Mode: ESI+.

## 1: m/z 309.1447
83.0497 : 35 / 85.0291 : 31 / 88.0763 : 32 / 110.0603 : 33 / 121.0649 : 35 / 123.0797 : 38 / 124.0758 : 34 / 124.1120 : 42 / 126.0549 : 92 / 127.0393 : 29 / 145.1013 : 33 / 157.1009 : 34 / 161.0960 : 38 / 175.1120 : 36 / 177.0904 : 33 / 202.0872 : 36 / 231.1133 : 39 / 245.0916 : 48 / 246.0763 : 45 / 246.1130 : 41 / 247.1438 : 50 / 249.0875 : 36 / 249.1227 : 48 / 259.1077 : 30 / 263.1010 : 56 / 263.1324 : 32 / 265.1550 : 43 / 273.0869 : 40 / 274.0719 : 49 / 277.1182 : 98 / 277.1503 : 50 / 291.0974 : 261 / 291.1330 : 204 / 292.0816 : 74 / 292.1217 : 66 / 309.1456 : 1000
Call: Ion formula C15H21N2O5+; adduct and structure open. This scan alone may not settle the call. Observed at 42 s.

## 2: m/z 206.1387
82.0656 : 124 (C5H8N+) / 83.0498 : 222 (C5H7O+) / 84.0450 : 309 (C4H6NO+) / 84.0816 : 112 (C5H10N+) / 85.0290 : 158 (C4H5O2+) / 86.0607 : 126 (C4H8NO+) / 88.0762 : 343 (C4H10NO+) / 96.0448 : 113 (C5H6NO+) / 97.0289 : 745 (C5H5O2+) / 98.0606 : 558 (C5H8NO+) / 99.0446 : 104 (C5H7O2+) / 100.0762 : 141 (C5H10NO+) / 101.0602 : 81 (C5H9O2+) / 102.0557 : 81 (C4H8NO2+) / 110.0606 : 132 (C6H8NO+) / 111.0444 : 425 (C6H7O2+) / 112.0761 : 242 (C6H10NO+) / 113.0600 : 78 (C6H9O2+) / 114.0553 : 499 / 114.0916 : 104 (C6H12NO+) / 115.0393 : 285 / 116.0709 : 262 (C5H10NO2+) / 118.0867 : 151 (C5H12NO2+) / 126.0551 : 384 (C6H8NO2+) / 128.0708 : 592 (C6H10NO2+) / 132.0659 : 111 (C5H10NO3+) / 132.1020 : 192 (C6H14NO2+) / 142.0864 : 272 (C7H12NO2+) / 146.0812 : 78 (C6H12NO3+) / 156.0656 : 466 / 156.1020 : 143 (C8H14NO2+) / 170.0813 : 606 / 174.0763 : 271 / 174.1126 : 1000 (C8H16NO3+) / 188.0918 : 160 / 206.1386 : 975 (C9H20NO4+ (precursor))
Call: [M+H]+ of C9H19NO4; a weak lead is 4-(dimethylamino)-2-methoxy-6-methyloxane-3,5-diol, COC1OC(C)C(O)C(N(C)C)C1O or something close to it. Estimated probability 0.51. Observed at 45 s.
Ranked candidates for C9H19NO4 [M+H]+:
  4-(dimethylamino)-2-methoxy-6-methyloxane-3,5-diol, COC1OC(C)C(O)C(N(C)C)C1O, p=18%
  not listed, p=82%

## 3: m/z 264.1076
82.0657 : 36 / 83.0498 : 77 (C5H7O+) / 84.0450 : 459 (C4H6NO+) / 85.0291 : 50 (C4H5O2+) / 86.0606 : 35 / 98.0604 : 43 (C5H8NO+) / 109.0288 : 38 / 110.0604 : 89 (C6H8NO+) / 111.0444 : 153 (C6H7O2+) / 126.0551 : 1000 (C6H8NO2+) / 127.0392 : 35 / 128.0708 : 224 (C6H10NO2+) / 137.0231 : 49 (C7H5O3+) / 138.0551 : 69 (C7H8NO2+) / 140.0708 : 69 (C7H10NO2+) / 142.0863 : 44 (C7H12NO2+) / 146.0812 : 39 / 152.0708 : 64 (C8H10NO2+) / 154.0499 : 109 (C7H8NO3+) / 154.0866 : 37 / 168.0655 : 50 (C8H10NO3+) / 169.0501 : 75 (C8H9O4+) / 170.0817 : 52 (C8H12NO3+) / 172.0604 : 42 (C7H10NO4+) / 179.0343 : 36 / 182.0810 : 46 (C9H12NO3+) / 196.0605 : 125 (C9H10NO4+) / 196.0968 : 107 / 200.0916 : 54 (C9H14NO4+) / 214.0722 : 44 (C9H12NO5+) / 214.1073 : 246 / 218.1165 : 45 / 232.0813 : 103 (C9H14NO6+) / 232.1177 : 229 / 246.1123 : 114 / 246.1493 : 36
Call: Likely formula C10H17NO7 ([M+H]+, ion C10H18NO7+). Estimated probability 0.90. Observed at 88 s.

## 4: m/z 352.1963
83.0497 : 314 (C5H7O+) / 84.0451 : 247 (C4H6NO+) / 85.0290 : 202 (C4H5O2+) / 88.0762 : 494 (C4H10NO+) / 97.0655 : 187 (C6H9O+) / 98.0605 : 835 (C5H8NO+) / 100.0763 : 221 (C5H10NO+) / 102.0556 : 188 (C4H8NO2+) / 110.0606 : 234 (C6H8NO+) / 111.0442 : 331 (C6H7O2+) / 112.0763 : 229 (C6H10NO+) / 113.0602 : 184 (C6H9O2+) / 116.0712 : 266 (C5H10NO2+) / 118.0865 : 1000 (C5H12NO2+) / 124.0761 : 233 (C7H10NO+) / 125.0601 : 203 (C7H9O2+) / 126.0554 : 277 (C6H8NO2+) / 128.0709 : 211 (C6H10NO2+) / 132.1021 : 193 (C6H14NO2+) / 138.0557 : 197 (C7H8NO2+) / 142.0868 : 361 (C7H12NO2+) / 144.1024 : 288 (C7H14NO2+) / 160.0969 : 912 (C7H14NO3+) / 174.1127 : 581 (C8H16NO3+) / 274.1087 : 193 / 288.0904 : 204 / 289.1166 : 239 / 306.1015 : 271 / 306.1383 : 249 / 307.1305 : 326 / 317.1117 : 300 / 320.1706 : 693 (C14H26NO7+) / 334.0937 : 238 / 334.1334 : 851 / 334.1703 : 237 / 335.1208 : 824
Call: Likely formula C15H29NO8 ([M+H]+, ion C15H30NO8+). Estimated probability 0.83. Observed at 132 s.

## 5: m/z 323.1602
110.0603 : 38 (C6H8NO+) / 124.0757 : 46 (C7H10NO+) / 127.0393 : 52 (C6H7O3+) / 136.0759 : 47 (C8H10NO+) / 138.0552 : 42 (C7H8NO2+) / 138.0915 : 88 (C8H12NO+) / 145.1009 : 43 (C11H13+) / 161.0958 : 40 (C11H13O+) / 168.0660 : 37 (C8H10NO3+) / 171.1165 : 40 (C13H15+) / 173.0963 : 38 (C12H13O+) / 188.1068 : 39 (C12H14NO+) / 216.1028 : 45 (C13H14NO2+) / 232.0977 : 40 (C13H14NO3+) / 234.1124 : 58 (C13H16NO3+) / 259.1003 : 67 / 259.1357 : 42 / 260.0930 : 58 (C14H14NO4+) / 260.1283 : 39 (C15H18NO3+) / 261.1235 : 50 (C14H17N2O3+) / 262.1082 : 38 (C14H16NO4+) / 263.1028 : 74 (C13H15N2O4+) / 263.1398 : 47 (C14H19N2O3+) / 273.0869 : 43 / 273.1236 : 57 (C15H17N2O3+) / 277.1172 : 146 / 278.1026 : 53 (C14H16NO5+) / 287.1023 : 44 / 287.1344 : 43 / 291.0981 : 135 / 291.1343 : 122 (C15H19N2O4+) / 305.1122 : 264 / 305.1493 : 178 / 306.0978 : 72 / 306.1380 : 75 / 323.1614 : 1000 (C16H23N2O5+ (precursor))
Call: Ion formula probably C16H23N2O5+. Estimated probability 0.81. Observed at 178 s.

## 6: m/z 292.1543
86.0355 : 8 / 109.0651 : 9 (C7H9O+) / 124.0759 : 12 (C7H10NO+) / 133.1011 : 7 (C10H13+) / 137.0598 : 9 (C8H9O2+) / 160.1120 : 53 (C11H14N+) / 166.0863 : 7 (C9H12NO2+) / 169.0862 : 9 (C9H13O3+) / 172.1123 : 10 (C12H14N+) / 174.0916 : 8 (C11H12NO+) / 176.1077 : 7 (C11H14NO+) / 183.0649 : 16 (C9H11O4+) / 186.0916 : 7 (C12H12NO+) / 197.0811 : 8 (C10H13O4+) / 200.1074 : 8 (C13H14NO+) / 204.1011 : 10 / 211.0967 : 10 (C11H15O4+) / 214.0873 : 9 (C13H12NO2+) / 218.1174 : 19 (C13H16NO2+) / 228.1022 : 13 (C14H14NO2+) / 230.1183 : 8 (C14H16NO2+) / 232.0949 : 18 / 232.1326 : 37 / 241.1292 : 11 / 246.1089 : 20 / 246.1341 : 15 / 256.1528 : 10 / 257.1010 : 8 / 260.0891 : 12 / 260.1263 : 22 / 274.1087 : 31 / 274.1451 : 23 (C16H20NO3+) / 274.1810 : 18 / 275.1101 : 14 / 275.1399 : 8 / 292.1547 : 1000 (C16H22NO4+ (precursor))
Call: Ion formula probably C16H22NO4+. The call may need more than this one scan. Estimated probability 0.70. Observed at 229 s.

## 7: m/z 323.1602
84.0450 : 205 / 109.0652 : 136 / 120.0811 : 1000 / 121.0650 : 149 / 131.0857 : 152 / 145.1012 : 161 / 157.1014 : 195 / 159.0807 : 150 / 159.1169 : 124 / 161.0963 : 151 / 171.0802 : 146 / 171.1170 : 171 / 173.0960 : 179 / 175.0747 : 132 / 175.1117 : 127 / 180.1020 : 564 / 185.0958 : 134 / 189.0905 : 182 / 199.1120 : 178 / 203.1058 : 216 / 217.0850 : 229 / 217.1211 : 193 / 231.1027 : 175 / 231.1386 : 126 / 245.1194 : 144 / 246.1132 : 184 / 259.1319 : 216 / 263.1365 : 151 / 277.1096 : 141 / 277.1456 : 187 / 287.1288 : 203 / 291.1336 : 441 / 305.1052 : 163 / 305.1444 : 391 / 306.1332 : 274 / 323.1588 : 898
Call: Losses from the precursor: C8H13NO5 to 120.0811. Fragments with one fitting formula: 171.1170 C13H15+, 159.1169 C12H15+, 157.1014 C12H13+, 145.1012 C11H13+, 131.0857 C10H11+, 121.0650 C8H9O+, 120.0811 C8H10N+, 109.0652 C7H9O+, 84.0450 C4H6NO+. Commonly read as 120.0811 (phenylalanine immonium), 84.0450 (glutamate or glutamine fragment), though other structures fit. Observed at 278 s.

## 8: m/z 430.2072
173.0960 : 356 (C12H13O+) / 201.0910 : 410 (C13H13O2+) / 215.1071 : 461 (C14H15O2+) / 219.1016 : 363 (C13H15O3+) / 229.0866 : 344 (C14H13O3+) / 229.1225 : 331 (C15H17O2+) / 233.1171 : 384 (C14H17O3+) / 243.1024 : 559 / 243.1379 : 373 / 247.0958 : 293 / 247.1323 : 308 / 257.1174 : 340 / 261.1124 : 586 / 271.0962 : 364 / 271.1330 : 295 (C17H19O3+) / 275.1280 : 584 / 279.1232 : 416 (C15H19O5+) / 285.1125 : 302 (C17H17O4+) / 285.1489 : 307 (C18H21O3+) / 289.1073 : 591 / 289.1436 : 329 (C17H21O4+) / 293.1389 : 370 (C16H21O5+) / 303.1229 : 723 (C17H19O5+) / 303.1592 : 461 (C18H23O4+) / 317.1385 : 399 (C18H21O5+) / 321.1334 : 792 (C17H21O6+) / 331.1176 : 436 (C18H19O6+) / 331.1539 : 374 (C19H23O5+) / 335.1488 : 617 (C18H23O6+) / 339.1435 : 387 / 349.1280 : 554 (C18H21O7+) / 353.1593 : 612 (C18H25O7+) / 363.1426 : 461 / 363.1807 : 487 / 381.1535 : 1000 / 381.1928 : 329
Call: Likely formula C20H28O9 ([M+NH4]+, ion C20H32NO9+). Estimated probability 0.95. Observed at 508 s.

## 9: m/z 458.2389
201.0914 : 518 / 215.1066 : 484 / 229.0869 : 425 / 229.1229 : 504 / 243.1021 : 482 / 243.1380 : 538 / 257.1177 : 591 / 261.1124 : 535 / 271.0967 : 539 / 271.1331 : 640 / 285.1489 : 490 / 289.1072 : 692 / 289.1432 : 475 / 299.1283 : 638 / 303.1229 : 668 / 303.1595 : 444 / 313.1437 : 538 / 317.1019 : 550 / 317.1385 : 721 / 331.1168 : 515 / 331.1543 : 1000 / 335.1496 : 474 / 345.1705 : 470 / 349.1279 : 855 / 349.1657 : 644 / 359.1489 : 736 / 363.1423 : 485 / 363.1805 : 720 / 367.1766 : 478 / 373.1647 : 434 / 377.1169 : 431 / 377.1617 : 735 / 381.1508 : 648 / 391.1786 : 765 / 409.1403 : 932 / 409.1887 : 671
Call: Likely formula C22H32O9 ([M+NH4]+, ion C22H36NO9+). Observed at 516 s.

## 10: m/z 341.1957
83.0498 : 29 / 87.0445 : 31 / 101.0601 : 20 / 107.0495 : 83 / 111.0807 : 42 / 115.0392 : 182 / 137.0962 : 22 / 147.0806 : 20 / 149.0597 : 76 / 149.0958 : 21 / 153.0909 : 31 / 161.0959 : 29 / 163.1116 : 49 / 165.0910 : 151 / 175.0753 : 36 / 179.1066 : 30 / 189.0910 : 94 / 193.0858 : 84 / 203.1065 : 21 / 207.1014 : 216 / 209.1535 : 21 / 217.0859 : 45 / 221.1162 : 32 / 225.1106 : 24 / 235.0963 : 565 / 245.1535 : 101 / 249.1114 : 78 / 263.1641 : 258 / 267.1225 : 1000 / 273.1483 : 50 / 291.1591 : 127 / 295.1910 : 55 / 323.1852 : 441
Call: Likely formula C18H28O6 ([M+H]+, ion C18H29O6+). Observed at 560 s.

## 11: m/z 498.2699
81.0705 : 393 (C6H9+) / 83.0495 : 288 (C5H7O+) / 95.0497 : 382 (C6H7O+) / 95.0860 : 277 (C7H11+) / 107.0860 : 470 (C8H11+) / 109.0651 : 378 (C7H9O+) / 109.1017 : 286 (C8H13+) / 119.0859 : 457 (C9H11+) / 121.1013 : 312 (C9H13+) / 133.1013 : 400 (C10H13+) / 145.0861 : 1000 (C7H13O3+) / 145.1011 : 274 (C11H13+) / 149.0958 : 291 (C10H13O+) / 161.0957 : 341 (C11H13O+) / 165.0907 : 292 (C10H13O2+) / 167.0707 : 296 (C9H11O3+) / 171.1165 : 309 (C13H15+) / 241.1227 : 292 (C16H17O2+) / 283.1330 : 330 / 297.1482 : 311 / 301.1424 : 304 / 311.1273 : 289 / 311.1641 : 443 / 343.1536 : 337 / 353.1754 : 371 (C22H25O4+) / 357.1690 : 443 / 371.1861 : 424 (C22H27O5+) / 385.1617 : 290 / 389.1507 : 315 / 389.2018 : 370 / 399.1803 : 388 (C23H27O6+) / 417.1950 : 491 / 431.2055 : 471 / 449.1617 : 338 / 449.2179 : 564 (C24H33O8+) / 463.2365 : 288
Call: Ion formula probably C25H40NO9+. Another ion of the same compound would help confirm this. Estimated probability 0.81. Observed at 585 s.

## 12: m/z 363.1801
107.0859 : 490 (C8H11+) / 119.0860 : 492 (C9H11+) / 121.1012 : 418 (C9H13+) / 133.1012 : 582 (C10H13+) / 157.1015 : 473 (C12H13+) / 159.1171 : 526 (C12H15+) / 161.0960 : 435 (C11H13O+) / 169.1010 : 583 (C13H13+) / 171.1170 : 536 (C13H15+) / 173.0960 : 417 (C12H13O+) / 173.1324 : 438 (C13H17+) / 183.1167 : 616 (C14H15+) / 185.1327 : 468 (C14H17+) / 187.1121 : 544 (C13H15O+) / 197.1326 : 750 (C15H17+) / 201.1277 : 554 (C14H17O+) / 211.1122 : 619 (C15H15O+) / 215.1068 : 562 (C14H15O2+) / 225.1275 : 824 (C16H17O+) / 229.1222 : 814 (C15H17O2+) / 243.1381 : 1000 (C16H19O2+) / 253.1220 : 491 / 257.1173 : 452 (C16H17O3+) / 257.1536 : 708 (C17H21O2+) / 271.1331 : 943 (C17H19O3+) / 271.1691 : 635 (C18H23O2+) / 285.1488 : 739 (C18H21O3+) / 285.1847 : 663 / 289.1439 : 481 (C17H21O4+) / 303.1594 : 827 (C18H23O4+) / 313.1434 : 432 (C19H21O4+) / 313.1801 : 468 / 331.1535 : 811 / 331.1908 : 776 / 345.2063 : 418 / 363.1796 : 883 (C20H27O6+ (precursor))
Call: Likely formula C20H26O6 ([M+H]+, ion C20H27O6+). Estimated probability 0.83. Observed at 586 s.

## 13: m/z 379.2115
95.0863 : 391 (C7H11+) / 105.0704 : 367 (C8H9+) / 107.0859 : 532 (C8H11+) / 119.0859 : 572 (C9H11+) / 121.1018 : 356 (C9H13+) / 133.1012 : 570 (C10H13+) / 135.0808 : 356 (C9H11O+) / 145.1013 : 483 (C11H13+) / 157.1015 : 533 (C12H13+) / 159.0806 : 412 (C11H11O+) / 159.1170 : 547 (C12H15+) / 171.1166 : 602 (C13H15+) / 173.0965 : 403 (C12H13O+) / 185.0961 : 392 (C13H13O+) / 185.1323 : 501 (C14H17+) / 199.1117 : 515 (C14H15O+) / 199.1485 : 357 (C15H19+) / 213.1279 : 458 (C15H17O+) / 217.1225 : 423 (C14H17O2+) / 227.1074 : 553 / 227.1424 : 515 / 229.1229 : 359 (C15H17O2+) / 241.1225 : 449 / 241.1590 : 683 (C17H21O+) / 245.1539 : 552 (C16H21O2+) / 255.1383 : 648 / 259.1328 : 474 (C16H19O3+) / 259.1688 : 503 / 269.1540 : 1000 (C18H21O2+) / 273.1493 : 434 (C17H21O3+) / 287.1285 : 431 / 287.1646 : 957 (C18H23O3+) / 301.1804 : 754 (C19H25O3+) / 315.1598 : 490 (C19H23O4+) / 329.1759 : 607 (C20H25O4+) / 347.1855 : 668 (C20H27O5+)
Call: Likely formula C21H30O6 ([M+H]+, ion C21H31O6+). Estimated probability 0.86. Observed at 596 s.

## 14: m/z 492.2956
81.0704 : 91 (C6H9+) / 93.0704 : 83 (C7H9+) / 95.0859 : 103 (C7H11+) / 104.1074 : 228 / 105.0702 : 98 (C8H9+) / 105.1109 : 91 / 107.0859 : 110 (C8H11+) / 109.1016 : 89 (C8H13+) / 119.0857 : 79 (C9H11+) / 121.1012 : 111 (C9H13+) / 133.1010 : 110 (C10H13+) / 135.1171 : 85 (C10H15+) / 145.1012 : 80 (C11H13+) / 147.1171 : 75 (C11H15+) / 157.1012 : 93 (C12H13+) / 161.0964 : 71 (C11H13O+) / 163.0758 : 95 (C10H11O2+) / 171.1171 : 90 (C13H15+) / 175.1120 : 82 (C12H15O+) / 177.0910 : 219 (C11H13O2+) / 181.1221 : 321 (C11H17O2+) / 199.1120 : 85 (C14H15O+) / 203.1064 : 97 (C13H15O2+) / 215.1068 : 207 (C14H15O2+) / 216.1149 : 179 (C14H16O2+•) / 217.1223 : 278 (C14H17O2+) / 233.1170 : 237 (C14H17O3+) / 234.1250 : 1000 (C14H18O3+•) / 365.1747 : 85 / 383.1839 : 110 / 399.2156 : 121 / 411.1780 : 72 / 443.1978 : 69 / 443.2426 : 102 (C26H35O6+) / 457.2576 : 69 / 475.2706 : 69 (C27H39O7+)
Call: Ion formula probably C27H42NO7+. Estimated probability 0.76. Observed at 616 s.

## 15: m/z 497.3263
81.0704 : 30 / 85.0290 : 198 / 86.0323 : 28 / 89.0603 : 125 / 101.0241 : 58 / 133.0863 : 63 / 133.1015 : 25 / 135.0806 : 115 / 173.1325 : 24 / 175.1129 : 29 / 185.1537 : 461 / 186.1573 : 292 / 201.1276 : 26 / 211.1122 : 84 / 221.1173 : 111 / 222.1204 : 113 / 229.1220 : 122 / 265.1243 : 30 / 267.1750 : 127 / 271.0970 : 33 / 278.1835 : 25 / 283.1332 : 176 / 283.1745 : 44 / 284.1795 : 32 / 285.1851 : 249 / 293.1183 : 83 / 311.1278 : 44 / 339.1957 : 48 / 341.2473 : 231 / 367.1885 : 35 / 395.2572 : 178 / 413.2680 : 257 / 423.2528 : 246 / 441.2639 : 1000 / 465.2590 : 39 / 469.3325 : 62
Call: Losses from the precursor: C4H8 to 441.2639. Fragments with one fitting formula: 135.0806 C9H11O+, 133.0863 C6H13O3+, 101.0241 C4H5O3+, 89.0603 C4H9O2+, 85.0290 C4H5O2+. Observed at 675 s.

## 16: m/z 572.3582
85.0291 : 184 (C4H5O2+) / 86.0323 : 52 / 89.0605 : 65 / 93.0705 : 53 (C7H9+) / 97.9066 : 47 / 99.0812 : 51 (C6H11O+) / 133.1015 : 64 (C10H13+) / 145.1019 : 47 (C11H13+) / 149.0234 : 1000 (C8H5O3+) / 155.0729 : 50 / 163.1130 : 60 (C11H15O+) / 167.0346 : 154 (C8H7O4+) / 175.1121 : 113 (C12H15O+) / 221.1172 : 195 (C13H17O3+) / 222.1209 : 87 / 233.1548 : 48 (C15H21O2+) / 322.2079 : 76 / 323.2110 : 69 / 345.9878 : 49 / 390.3490 : 59
Call: Ion formula probably C33H50NO7+. This scan alone may not settle the call. Estimated probability 0.77. Observed at 685 s.

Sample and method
Source given for the study: environmental samples
Mass spectrometer: Q Exactive
Preparation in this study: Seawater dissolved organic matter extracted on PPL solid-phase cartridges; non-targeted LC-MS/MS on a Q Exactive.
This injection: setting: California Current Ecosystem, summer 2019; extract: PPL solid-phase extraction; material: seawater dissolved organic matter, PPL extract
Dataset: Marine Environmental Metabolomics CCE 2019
